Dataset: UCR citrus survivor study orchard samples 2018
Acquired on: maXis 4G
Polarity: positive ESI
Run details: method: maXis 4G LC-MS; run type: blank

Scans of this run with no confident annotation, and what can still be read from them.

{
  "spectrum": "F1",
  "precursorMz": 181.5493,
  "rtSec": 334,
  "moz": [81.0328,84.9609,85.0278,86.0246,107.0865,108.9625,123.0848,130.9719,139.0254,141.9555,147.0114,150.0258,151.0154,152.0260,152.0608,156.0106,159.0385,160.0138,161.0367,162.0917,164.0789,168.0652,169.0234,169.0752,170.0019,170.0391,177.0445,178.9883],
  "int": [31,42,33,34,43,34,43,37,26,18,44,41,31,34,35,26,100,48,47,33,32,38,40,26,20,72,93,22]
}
Unknown.

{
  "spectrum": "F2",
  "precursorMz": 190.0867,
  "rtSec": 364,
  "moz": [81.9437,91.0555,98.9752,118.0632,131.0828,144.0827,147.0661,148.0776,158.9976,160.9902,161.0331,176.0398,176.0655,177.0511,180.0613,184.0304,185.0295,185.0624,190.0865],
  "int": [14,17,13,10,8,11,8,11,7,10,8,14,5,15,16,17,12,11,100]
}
Best ion formula, uncertain: C11H12NO2+. This spectrum alone may not be enough to confirm it.

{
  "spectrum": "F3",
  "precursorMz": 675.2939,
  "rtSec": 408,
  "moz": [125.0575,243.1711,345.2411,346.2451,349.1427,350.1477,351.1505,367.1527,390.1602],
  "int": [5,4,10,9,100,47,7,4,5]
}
Best ion formula, uncertain: C40H44NaO8+. Estimated probability 0.64.
Peak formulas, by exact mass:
- 125.0575: C5H10NaO2+
